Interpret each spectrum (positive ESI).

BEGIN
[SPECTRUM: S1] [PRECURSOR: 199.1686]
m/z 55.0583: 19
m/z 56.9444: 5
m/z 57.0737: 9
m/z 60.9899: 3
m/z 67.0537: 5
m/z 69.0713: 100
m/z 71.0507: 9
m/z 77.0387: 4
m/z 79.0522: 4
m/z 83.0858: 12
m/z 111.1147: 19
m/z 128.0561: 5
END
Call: Ion formula C12H23O2+; adduct and structure open. This scan alone may not settle the call. Eluted at 26.5 min.

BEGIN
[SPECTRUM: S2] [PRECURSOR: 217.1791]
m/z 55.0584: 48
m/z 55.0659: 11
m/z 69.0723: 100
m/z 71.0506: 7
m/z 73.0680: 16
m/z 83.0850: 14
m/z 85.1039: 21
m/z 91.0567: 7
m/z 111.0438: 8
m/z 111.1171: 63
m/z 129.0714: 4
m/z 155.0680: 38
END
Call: Ion C12H25O3+, likely [M+H]+ of C12H24O3; structure open. Some main peaks are unassigned, so the spectrum may be mixed. Eluted at 26.5 min.

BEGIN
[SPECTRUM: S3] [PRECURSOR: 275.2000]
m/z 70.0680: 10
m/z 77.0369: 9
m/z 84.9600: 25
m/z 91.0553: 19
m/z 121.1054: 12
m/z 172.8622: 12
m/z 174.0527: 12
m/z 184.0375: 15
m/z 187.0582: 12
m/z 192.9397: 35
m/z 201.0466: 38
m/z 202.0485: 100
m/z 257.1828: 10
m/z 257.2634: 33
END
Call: Best ion formula, uncertain: C18H27O2+. Eluted at 26.6 min.

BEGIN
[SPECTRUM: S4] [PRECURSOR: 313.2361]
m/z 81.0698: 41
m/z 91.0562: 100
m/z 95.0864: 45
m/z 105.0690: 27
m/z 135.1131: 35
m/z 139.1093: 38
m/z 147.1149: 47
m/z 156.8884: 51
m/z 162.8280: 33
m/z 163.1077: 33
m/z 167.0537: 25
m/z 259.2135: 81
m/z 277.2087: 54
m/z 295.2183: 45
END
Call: Best ion formula, uncertain: C18H33O4+. Some main peaks are unassigned, so the spectrum may be mixed. Eluted at 26.6 min.

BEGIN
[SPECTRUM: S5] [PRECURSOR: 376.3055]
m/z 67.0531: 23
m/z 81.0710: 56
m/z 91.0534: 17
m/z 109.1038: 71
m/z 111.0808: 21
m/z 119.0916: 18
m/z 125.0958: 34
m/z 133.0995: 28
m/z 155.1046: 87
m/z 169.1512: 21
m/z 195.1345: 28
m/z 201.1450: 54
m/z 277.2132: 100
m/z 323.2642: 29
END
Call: Ion formula C20H42NO5+; adduct and structure open. Some main peaks are unassigned, so the spectrum may be mixed. Eluted at 26.7 min.

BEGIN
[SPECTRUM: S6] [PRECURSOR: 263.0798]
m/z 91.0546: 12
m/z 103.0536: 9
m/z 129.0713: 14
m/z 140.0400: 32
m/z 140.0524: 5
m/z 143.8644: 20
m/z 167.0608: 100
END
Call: Best ion formula, uncertain: C14H12N2NaO2+. Eluted at 26.7 min.
Chance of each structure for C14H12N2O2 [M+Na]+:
CCOC(=O)c1cc2c(cn1)[nH]c1ccccc12, p=49%
not listed, p=51%
Peak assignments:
91.0546 = C7H7+ (loss of C7H5N2NaO2)
103.0536 = C8H7+ (loss of C6H5N2NaO2)
129.0713 = C10H9+ (loss of C4H3N2NaO2)
167.0608 = C11H7N2+ (loss of C3H5NaO2)

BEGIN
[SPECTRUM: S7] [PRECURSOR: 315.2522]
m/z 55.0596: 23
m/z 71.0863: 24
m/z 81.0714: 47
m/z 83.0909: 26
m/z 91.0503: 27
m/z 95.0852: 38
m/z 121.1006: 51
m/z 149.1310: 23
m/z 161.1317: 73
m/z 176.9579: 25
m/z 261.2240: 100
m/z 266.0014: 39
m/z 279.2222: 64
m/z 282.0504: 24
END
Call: Best ion formula, uncertain: C18H35O4+. This scan alone may not settle the call. Eluted at 26.7 min.

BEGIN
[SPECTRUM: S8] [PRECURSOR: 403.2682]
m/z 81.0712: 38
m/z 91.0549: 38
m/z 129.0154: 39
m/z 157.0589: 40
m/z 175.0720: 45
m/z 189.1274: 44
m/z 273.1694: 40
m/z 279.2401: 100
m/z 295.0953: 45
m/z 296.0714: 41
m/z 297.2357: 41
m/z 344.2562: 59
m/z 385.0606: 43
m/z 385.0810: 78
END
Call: Small ions: 91.0549 C7H7+, 81.0712 C6H9+. Eluted at 26.7 min.

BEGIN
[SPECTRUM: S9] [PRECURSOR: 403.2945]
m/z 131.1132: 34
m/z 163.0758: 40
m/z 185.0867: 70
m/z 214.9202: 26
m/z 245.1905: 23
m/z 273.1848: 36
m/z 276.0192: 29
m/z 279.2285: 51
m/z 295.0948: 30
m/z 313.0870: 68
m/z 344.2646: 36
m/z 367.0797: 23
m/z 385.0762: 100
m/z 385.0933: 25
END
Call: Not annotated. Eluted at 26.8 min.

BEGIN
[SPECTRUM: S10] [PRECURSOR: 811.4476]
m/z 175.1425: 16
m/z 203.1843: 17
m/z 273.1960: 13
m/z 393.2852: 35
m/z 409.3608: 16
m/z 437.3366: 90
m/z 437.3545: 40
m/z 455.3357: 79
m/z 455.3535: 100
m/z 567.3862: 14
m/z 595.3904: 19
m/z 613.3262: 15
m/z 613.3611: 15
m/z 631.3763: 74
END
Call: Ion C42H67O15+, likely [M+H]+ of C42H66O15; structure open. Eluted at 26.8 min.

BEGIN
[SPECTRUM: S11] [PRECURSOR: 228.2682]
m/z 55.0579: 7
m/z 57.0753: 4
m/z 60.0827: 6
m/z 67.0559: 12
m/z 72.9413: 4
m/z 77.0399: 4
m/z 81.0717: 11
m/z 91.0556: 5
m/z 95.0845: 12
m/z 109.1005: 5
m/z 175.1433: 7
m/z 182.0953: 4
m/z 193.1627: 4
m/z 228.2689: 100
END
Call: Best ion formula, uncertain: C15H34N+. Eluted at 26.8 min.

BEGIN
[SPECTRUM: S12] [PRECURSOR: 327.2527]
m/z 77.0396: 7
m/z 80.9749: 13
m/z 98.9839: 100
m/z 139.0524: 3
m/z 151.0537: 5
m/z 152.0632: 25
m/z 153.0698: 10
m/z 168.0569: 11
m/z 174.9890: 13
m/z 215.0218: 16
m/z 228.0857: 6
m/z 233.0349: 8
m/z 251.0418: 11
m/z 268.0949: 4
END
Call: Best ion formula, uncertain: C19H35O4+. The call may need more than this one scan. Some main peaks are unassigned, so the spectrum may be mixed. Eluted at 26.8 min.

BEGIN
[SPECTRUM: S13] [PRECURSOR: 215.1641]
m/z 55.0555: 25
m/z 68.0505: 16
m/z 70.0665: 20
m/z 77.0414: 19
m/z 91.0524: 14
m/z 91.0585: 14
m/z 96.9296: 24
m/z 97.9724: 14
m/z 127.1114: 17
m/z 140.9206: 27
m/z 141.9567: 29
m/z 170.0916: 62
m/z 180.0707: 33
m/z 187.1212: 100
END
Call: Unassigned. Eluted at 26.8 min.

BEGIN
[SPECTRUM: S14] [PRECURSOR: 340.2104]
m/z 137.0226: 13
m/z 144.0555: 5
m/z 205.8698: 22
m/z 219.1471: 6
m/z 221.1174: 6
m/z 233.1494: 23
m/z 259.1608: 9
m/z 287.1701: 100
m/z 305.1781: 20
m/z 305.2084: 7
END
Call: Best ion formula, uncertain: C18H30NO5+. Eluted at 26.9 min.

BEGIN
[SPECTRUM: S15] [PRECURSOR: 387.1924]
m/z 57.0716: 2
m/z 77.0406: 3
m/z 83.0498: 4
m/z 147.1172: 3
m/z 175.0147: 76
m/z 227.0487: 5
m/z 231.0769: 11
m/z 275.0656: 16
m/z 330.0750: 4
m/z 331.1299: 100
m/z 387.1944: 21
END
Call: Best ion formula, uncertain: C21H27N2O5+. Eluted at 26.9 min.
Peak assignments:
231.0769 = C12H11N2O3+ (loss of C9H16O2)
275.0656 = C13H11N2O5+ (loss of C8H16)
331.1299 = C17H19N2O5+ (loss of C4H8)
387.1944 = C21H27N2O5+ (precursor)

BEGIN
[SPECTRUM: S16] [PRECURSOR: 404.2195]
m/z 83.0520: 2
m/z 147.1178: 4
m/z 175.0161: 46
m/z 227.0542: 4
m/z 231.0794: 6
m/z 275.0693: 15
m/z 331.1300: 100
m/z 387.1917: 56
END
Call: Reads as metal adduct ion. Eluted at 26.9 min.

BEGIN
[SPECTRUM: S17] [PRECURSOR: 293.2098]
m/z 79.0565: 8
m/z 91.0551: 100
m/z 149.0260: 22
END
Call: Best ion formula, uncertain: C18H29O3+. Eluted at 26.9 min.
Peak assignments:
91.0551 = C7H7+

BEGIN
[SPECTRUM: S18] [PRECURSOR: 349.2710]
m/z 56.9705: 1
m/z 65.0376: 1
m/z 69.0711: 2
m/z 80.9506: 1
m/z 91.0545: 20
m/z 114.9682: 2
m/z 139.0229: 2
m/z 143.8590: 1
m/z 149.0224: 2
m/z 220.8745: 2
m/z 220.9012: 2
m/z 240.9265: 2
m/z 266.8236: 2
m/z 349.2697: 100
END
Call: Ranked ion formulas (unconfirmed): C22H37O3+, score 0.13. Small ions: 91.0545 C7H7+, 69.0711 C5H9+. Eluted at 27.0 min.

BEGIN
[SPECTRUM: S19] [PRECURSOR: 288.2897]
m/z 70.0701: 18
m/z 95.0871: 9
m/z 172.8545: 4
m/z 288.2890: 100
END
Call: Best ion formula, uncertain: C17H38NO2+. This scan alone may not settle the call. Eluted at 27.0 min.

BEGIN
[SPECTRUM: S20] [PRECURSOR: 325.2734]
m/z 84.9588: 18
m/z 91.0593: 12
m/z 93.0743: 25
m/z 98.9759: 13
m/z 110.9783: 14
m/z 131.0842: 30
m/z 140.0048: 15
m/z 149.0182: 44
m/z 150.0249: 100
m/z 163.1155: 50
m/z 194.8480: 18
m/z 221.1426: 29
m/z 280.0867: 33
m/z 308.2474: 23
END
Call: Mass differences fit NH3 to 308.2474. Eluted at 27.0 min.

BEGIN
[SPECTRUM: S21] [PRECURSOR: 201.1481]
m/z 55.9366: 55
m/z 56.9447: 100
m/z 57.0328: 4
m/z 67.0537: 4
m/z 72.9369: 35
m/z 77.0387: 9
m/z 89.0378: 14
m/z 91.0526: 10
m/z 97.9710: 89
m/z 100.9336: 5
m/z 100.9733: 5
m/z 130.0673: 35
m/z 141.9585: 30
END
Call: Reads as inorganic or metal-containing ion. Eluted at 27.0 min.

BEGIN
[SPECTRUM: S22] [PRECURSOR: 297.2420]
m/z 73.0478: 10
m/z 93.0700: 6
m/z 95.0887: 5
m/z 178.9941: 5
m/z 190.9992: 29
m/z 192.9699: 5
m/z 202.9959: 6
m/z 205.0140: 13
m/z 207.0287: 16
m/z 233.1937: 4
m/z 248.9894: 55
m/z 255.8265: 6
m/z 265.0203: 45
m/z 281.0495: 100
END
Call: Reads as siloxane background ion. Eluted at 27.1 min.

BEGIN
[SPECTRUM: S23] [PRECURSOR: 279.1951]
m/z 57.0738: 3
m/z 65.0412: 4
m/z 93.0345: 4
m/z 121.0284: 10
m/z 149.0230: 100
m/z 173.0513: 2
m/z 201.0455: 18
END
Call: Ion C17H27O3+, likely [M+H]+ of C17H26O3; structure open. Eluted at 27.1 min.

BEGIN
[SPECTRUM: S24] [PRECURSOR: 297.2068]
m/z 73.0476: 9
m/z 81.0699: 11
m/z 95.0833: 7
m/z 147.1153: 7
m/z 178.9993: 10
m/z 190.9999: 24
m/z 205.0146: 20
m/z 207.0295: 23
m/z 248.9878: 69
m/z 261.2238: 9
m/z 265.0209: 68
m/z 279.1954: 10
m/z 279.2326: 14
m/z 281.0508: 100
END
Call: Best ion formula, uncertain: C17H29O4+. Another ion of the same compound would help confirm this. Some main peaks are unassigned, so the spectrum may be mixed. Eluted at 27.1 min.

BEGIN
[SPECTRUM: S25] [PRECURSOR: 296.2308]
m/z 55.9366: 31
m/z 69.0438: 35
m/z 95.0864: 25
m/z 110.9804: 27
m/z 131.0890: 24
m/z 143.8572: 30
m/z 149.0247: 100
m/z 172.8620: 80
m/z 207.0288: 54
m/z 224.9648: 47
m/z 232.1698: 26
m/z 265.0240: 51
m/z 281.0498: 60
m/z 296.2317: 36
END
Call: Small ions: 95.0864 C7H11+, 69.0438 C3H5N2+. Eluted at 27.1 min.

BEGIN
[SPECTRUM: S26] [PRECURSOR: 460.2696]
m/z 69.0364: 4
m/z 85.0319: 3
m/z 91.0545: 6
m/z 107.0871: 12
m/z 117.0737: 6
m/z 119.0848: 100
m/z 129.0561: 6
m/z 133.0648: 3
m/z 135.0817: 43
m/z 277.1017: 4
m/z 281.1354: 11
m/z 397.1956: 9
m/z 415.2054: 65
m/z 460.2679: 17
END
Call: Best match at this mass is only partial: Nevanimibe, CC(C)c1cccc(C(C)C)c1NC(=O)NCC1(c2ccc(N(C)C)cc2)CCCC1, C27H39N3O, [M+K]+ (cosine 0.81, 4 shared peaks). Small ions: 135.0817 C9H11O+, 91.0545 C7H7+. Eluted at 27.1 min.

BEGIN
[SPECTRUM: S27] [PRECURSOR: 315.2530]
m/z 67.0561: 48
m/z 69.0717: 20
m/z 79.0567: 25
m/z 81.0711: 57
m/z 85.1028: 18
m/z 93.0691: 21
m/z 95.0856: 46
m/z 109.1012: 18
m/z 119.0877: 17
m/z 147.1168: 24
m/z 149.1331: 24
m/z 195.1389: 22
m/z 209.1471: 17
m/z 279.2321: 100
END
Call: Ion C18H35O4+, likely [M+H]+ of C18H34O4; structure open. Eluted at 27.1 min.

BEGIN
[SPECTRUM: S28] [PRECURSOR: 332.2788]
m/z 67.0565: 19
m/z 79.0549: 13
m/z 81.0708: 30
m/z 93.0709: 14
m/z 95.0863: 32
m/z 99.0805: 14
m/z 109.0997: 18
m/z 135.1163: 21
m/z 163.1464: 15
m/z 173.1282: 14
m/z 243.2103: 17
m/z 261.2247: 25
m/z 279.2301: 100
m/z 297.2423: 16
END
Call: Ion formula C18H38NO4+; adduct and structure open. Eluted at 27.1 min.

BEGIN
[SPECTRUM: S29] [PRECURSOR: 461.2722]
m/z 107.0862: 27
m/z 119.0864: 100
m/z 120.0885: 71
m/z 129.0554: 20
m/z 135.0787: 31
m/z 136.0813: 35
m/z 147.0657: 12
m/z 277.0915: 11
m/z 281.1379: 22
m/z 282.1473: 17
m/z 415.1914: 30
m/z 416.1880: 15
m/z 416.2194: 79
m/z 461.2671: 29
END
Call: Small ions: 129.0554 C6H9O3+, 119.0864 C9H11+, 107.0862 C8H11+. Eluted at 27.1 min.

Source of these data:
Source given for the study: vinegar
MS platform: Agilent 5977B,  TripleTOF5600
This injection: material: commercial vinegar
Dataset: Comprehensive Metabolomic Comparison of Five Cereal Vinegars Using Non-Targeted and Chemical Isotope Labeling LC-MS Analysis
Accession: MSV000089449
